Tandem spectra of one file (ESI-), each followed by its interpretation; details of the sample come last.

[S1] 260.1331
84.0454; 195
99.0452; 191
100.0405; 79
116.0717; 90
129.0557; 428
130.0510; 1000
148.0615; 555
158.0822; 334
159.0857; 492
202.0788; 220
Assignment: C11H19N2O5-; most likely C11H20N2O5 as [M-H]-. No structure assigned. Class: Carboxylic acids and derivatives. The selected precursor is its M+1 isotope peak. (p = 0.91).

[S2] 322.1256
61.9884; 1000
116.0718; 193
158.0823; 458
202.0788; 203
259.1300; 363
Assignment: Ranked ion formulas (unconfirmed): C17H18F2NO3- (100% of fragment height); C11H20N3O8- (86% of fragment height). Under C17H18F2NO3-: fragment formulas: 158.0823 C7H12NO3-, 116.0718 C5H10NO2-.

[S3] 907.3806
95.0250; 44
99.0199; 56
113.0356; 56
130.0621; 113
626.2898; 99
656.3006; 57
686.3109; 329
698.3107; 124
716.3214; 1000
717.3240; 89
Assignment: Low-mass fragments fit 113.0356 C4H5N2O2-, 99.0199 C3H3N2O2-.

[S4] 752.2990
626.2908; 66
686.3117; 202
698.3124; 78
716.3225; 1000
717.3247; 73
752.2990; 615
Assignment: Ion formula probably C28H47ClN9O13-. (p = 0.53).
Candidates for C28H47N9O13 [M+Cl]-, with the chance of each: CC(=O)N(O)CCCC1NC(=O)CNC(=O)CNC(=O)C(CO)NC(=O)C(CCCN(O)C(C)=O)NC(=O)C(CCCN(O)C(C)=O)NC1=O: 0.14; CC(=O)N(O)CCCC1N=C(O)CN=C(O)CN=C(O)CN=C(O)C(CCCN(O)C(C)=O)N=C(O)C(CCCN(O)C(=O)CCO)N=C1O (in silico): 0.06; none of these: 0.80
Assigned peaks: 686.3117 C27H44N9O12- (CH3ClO lost); 698.3124 C28H44N9O12- (H3ClO lost); 716.3225 C28H46N9O13- (HCl lost); 752.2990 C28H47ClN9O13- (precursor)

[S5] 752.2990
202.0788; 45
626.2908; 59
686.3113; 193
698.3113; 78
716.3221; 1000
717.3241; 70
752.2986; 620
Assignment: Ion formula probably C28H47ClN9O13-. (p = 0.53).
Candidates for C28H47N9O13 [M+Cl]-, with the chance of each: CC(=O)N(O)CCCC1NC(=O)CNC(=O)CNC(=O)C(CO)NC(=O)C(CCCN(O)C(C)=O)NC(=O)C(CCCN(O)C(C)=O)NC1=O: 0.14; CC(=O)N(O)CCCC1N=C(O)CN=C(O)CN=C(O)CN=C(O)C(CCCN(O)C(C)=O)N=C(O)C(CCCN(O)C(=O)CCO)N=C1O (in silico): 0.06; none of these: 0.80
Assigned peaks: 686.3113 C27H44N9O12- (CH3ClO lost); 698.3113 C28H44N9O12- (H3ClO lost); 716.3221 C28H46N9O13- (HCl lost); 752.2986 C28H47ClN9O13- (precursor)

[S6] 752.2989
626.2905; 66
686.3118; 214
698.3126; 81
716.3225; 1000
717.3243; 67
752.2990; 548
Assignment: Ion formula probably C28H47ClN9O13-. (p = 0.53).
Candidates for C28H47N9O13 [M+Cl]-, with the chance of each: CC(=O)N(O)CCCC1NC(=O)CNC(=O)CNC(=O)C(CO)NC(=O)C(CCCN(O)C(C)=O)NC(=O)C(CCCN(O)C(C)=O)NC1=O: 0.14; CC(=O)N(O)CCCC1N=C(O)CN=C(O)CN=C(O)CN=C(O)C(CCCN(O)C(C)=O)N=C(O)C(CCCN(O)C(=O)CCO)N=C1O (in silico): 0.06; none of these: 0.80
Assigned peaks: 686.3118 C27H44N9O12- (CH3ClO lost); 698.3126 C28H44N9O12- (H3ClO lost); 716.3225 C28H46N9O13- (HCl lost); 752.2990 C28H47ClN9O13- (precursor)

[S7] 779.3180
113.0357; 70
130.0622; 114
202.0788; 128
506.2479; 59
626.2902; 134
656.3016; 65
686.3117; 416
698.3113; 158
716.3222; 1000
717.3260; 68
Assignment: Low-mass fragments fit 113.0357 C4H5N2O2-.

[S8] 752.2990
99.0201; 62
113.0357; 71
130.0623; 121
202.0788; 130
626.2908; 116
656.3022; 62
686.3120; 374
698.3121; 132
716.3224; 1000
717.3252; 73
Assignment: Ion formula probably C28H47ClN9O13-. (p = 0.53).
Candidates for C28H47N9O13 [M+Cl]-, with the chance of each: CC(=O)N(O)CCCC1NC(=O)CNC(=O)CNC(=O)C(CO)NC(=O)C(CCCN(O)C(C)=O)NC(=O)C(CCCN(O)C(C)=O)NC1=O: 0.14; CC(=O)N(O)CCCC1N=C(O)CN=C(O)CN=C(O)CN=C(O)C(CCCN(O)C(C)=O)N=C(O)C(CCCN(O)C(=O)CCO)N=C1O (in silico): 0.06; none of these: 0.80
Assigned peaks: 99.0201 C3H3N2O2-; 113.0357 C4H5N2O2-; 130.0623 C4H8N3O2-; 686.3120 C27H44N9O12- (CH3ClO lost); 698.3121 C28H44N9O12- (H3ClO lost); 716.3224 C28H46N9O13- (HCl lost)

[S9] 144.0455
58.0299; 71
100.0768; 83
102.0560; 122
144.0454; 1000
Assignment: Ion formula probably C9H6NO-. Another ion of the same compound would help confirm this.

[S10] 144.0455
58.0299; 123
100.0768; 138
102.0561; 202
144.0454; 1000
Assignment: Ion formula probably C9H6NO-. Another ion of the same compound would help confirm this.

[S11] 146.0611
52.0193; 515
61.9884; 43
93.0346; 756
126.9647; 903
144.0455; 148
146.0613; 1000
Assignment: Ion formula probably C9H8NO-. (p = 0.76).
Assigned peaks: 52.0193 C3H2N- (C6H6O lost); 93.0346 C6H5O- (C3H3N lost); 146.0613 C9H8NO- (precursor)

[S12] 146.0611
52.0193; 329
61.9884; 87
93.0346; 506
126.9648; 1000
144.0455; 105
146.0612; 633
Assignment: Ion formula probably C9H8NO-.

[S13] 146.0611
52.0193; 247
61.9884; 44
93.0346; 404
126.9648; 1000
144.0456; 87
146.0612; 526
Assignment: Ion formula probably C9H8NO-.

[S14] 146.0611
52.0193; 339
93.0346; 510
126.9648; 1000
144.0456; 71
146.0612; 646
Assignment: Ion formula probably C9H8NO-.

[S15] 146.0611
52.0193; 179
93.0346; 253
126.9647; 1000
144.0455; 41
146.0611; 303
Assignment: Ion formula probably C9H8NO-.

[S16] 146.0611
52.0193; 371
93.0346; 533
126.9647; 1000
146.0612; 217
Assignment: Ion formula probably C9H8NO-.

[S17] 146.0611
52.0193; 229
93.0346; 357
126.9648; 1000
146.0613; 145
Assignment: Ion formula probably C9H8NO-. Some main peaks are unassigned, so the spectrum may be mixed.

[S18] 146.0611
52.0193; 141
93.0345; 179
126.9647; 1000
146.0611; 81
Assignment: Ion formula probably C9H8NO-. Some main peaks are unassigned, so the spectrum may be mixed.

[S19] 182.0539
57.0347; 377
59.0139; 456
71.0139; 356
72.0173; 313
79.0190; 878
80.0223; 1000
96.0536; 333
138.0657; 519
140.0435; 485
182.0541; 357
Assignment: The ion is C9H9O4-. The selected precursor is its M+1 isotope peak.

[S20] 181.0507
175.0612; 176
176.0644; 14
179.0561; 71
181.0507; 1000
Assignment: The ion is C9H9O4-. This scan alone may not settle the call.

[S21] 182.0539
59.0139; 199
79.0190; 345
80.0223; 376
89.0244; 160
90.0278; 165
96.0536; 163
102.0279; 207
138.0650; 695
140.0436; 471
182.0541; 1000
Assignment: The ion is C9H9O4-. The selected precursor is its M+1 isotope peak.

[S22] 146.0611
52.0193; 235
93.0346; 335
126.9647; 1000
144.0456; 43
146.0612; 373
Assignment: Ion formula probably C9H8NO-.

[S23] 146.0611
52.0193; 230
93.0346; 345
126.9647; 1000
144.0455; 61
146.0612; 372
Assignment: Ion formula probably C9H8NO-.

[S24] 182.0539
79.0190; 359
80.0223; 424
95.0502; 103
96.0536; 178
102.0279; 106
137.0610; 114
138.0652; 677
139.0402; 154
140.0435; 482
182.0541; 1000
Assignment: The ion is C9H9O4-. The selected precursor is its M+1 isotope peak.

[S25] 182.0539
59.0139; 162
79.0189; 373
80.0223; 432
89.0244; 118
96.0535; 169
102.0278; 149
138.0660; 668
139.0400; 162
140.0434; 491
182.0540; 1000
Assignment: The ion is C9H9O4-. The selected precursor is its M+1 isotope peak.

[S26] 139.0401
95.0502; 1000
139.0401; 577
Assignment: C7H7O3-; most likely C7H8O3 as [M-H]-. No structure assigned. This scan alone may not settle the call. (p = 0.91).
Candidates for C7H8O3 [M-H]-, with the chance of each: 2,4,6-trihydroxytoluene, Cc1c(O)cc(O)cc1O: 0.10; 4-oxocyclohex-2-ene-1-carboxylic acid, O=C1C=CC(C(=O)O)CC1: 0.05; 4-hydroxy-5,6-dimethylpyran-2-one, Cc1oc(=O)cc(O)c1C: 0.03; none of these: 0.82
Assigned peaks: 95.0502 C6H7O- (CO2 lost); 139.0401 C7H7O3- (precursor)

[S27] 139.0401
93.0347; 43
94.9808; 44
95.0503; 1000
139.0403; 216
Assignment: C7H7O3-; most likely C7H8O3 as [M-H]-. No structure assigned. This scan alone may not settle the call. (p = 0.91).
Candidates for C7H8O3 [M-H]-, with the chance of each: 2,4,6-trihydroxytoluene, Cc1c(O)cc(O)cc1O: 0.10; 4-oxocyclohex-2-ene-1-carboxylic acid, O=C1C=CC(C(=O)O)CC1: 0.05; 4-hydroxy-5,6-dimethylpyran-2-one, Cc1oc(=O)cc(O)c1C: 0.03; none of these: 0.82
Assigned peaks: 93.0347 C6H5O- (CH2O2 lost); 95.0503 C6H7O- (CO2 lost); 139.0403 C7H7O3- (precursor)

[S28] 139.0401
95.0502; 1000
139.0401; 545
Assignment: C7H7O3-; most likely C7H8O3 as [M-H]-. No structure assigned. This scan alone may not settle the call. (p = 0.91).
Candidates for C7H8O3 [M-H]-, with the chance of each: 2,4,6-trihydroxytoluene, Cc1c(O)cc(O)cc1O: 0.10; 4-oxocyclohex-2-ene-1-carboxylic acid, O=C1C=CC(C(=O)O)CC1: 0.05; 4-hydroxy-5,6-dimethylpyran-2-one, Cc1oc(=O)cc(O)c1C: 0.03; none of these: 0.82
Assigned peaks: 95.0502 C6H7O- (CO2 lost); 139.0401 C7H7O3- (precursor)

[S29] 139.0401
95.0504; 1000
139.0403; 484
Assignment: C7H7O3-; most likely C7H8O3 as [M-H]-. No structure assigned. This scan alone may not settle the call. (p = 0.91).
Candidates for C7H8O3 [M-H]-, with the chance of each: 2,4,6-trihydroxytoluene, Cc1c(O)cc(O)cc1O: 0.10; 4-oxocyclohex-2-ene-1-carboxylic acid, O=C1C=CC(C(=O)O)CC1: 0.05; 4-hydroxy-5,6-dimethylpyran-2-one, Cc1oc(=O)cc(O)c1C: 0.03; none of these: 0.82
Assigned peaks: 95.0504 C6H7O- (CO2 lost); 139.0403 C7H7O3- (precursor)

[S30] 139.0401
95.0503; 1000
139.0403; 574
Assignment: C7H7O3-; most likely C7H8O3 as [M-H]-. No structure assigned. This scan alone may not settle the call. (p = 0.91).
Candidates for C7H8O3 [M-H]-, with the chance of each: 2,4,6-trihydroxytoluene, Cc1c(O)cc(O)cc1O: 0.10; 4-oxocyclohex-2-ene-1-carboxylic acid, O=C1C=CC(C(=O)O)CC1: 0.05; 4-hydroxy-5,6-dimethylpyran-2-one, Cc1oc(=O)cc(O)c1C: 0.03; none of these: 0.82
Assigned peaks: 95.0503 C6H7O- (CO2 lost); 139.0403 C7H7O3- (precursor)

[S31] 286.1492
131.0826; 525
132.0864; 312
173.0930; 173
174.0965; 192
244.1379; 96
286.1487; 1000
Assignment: C13H21N2O5-; most likely C13H22N2O5 as [M-H]-. No structure assigned. Class: Carboxylic acids and derivatives. The selected precursor is its M+1 isotope peak. (p = 0.91).

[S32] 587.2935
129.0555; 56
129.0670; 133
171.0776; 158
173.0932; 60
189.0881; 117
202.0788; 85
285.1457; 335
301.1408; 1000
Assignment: Ranked ion formulas (unconfirmed): C26H43N4O11- (100% of fragment height). Top candidate: [M-H]- of C26H44N4O11. Under C26H43N4O11-: fragments: 301.1408 C13H21N2O6-, 285.1457 C13H21N2O5-, 189.0881 C7H13N2O4-, 173.0932 C7H13N2O3-, 171.0776 C7H11N2O3-, 129.0670 C5H9N2O2-, 129.0555 C6H9O3-.

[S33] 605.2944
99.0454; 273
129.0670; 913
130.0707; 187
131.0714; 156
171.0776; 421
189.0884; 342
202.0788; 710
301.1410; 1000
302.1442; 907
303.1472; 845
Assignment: Ion formula probably C26H43N4O12-. The selected precursor is its M+2 isotope peak. (p = 0.71).

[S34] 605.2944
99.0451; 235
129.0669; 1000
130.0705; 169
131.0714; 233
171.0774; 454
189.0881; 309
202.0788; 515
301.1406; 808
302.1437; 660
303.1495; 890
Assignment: Ion formula probably C26H43N4O12-. The selected precursor is its M+2 isotope peak. (p = 0.70).
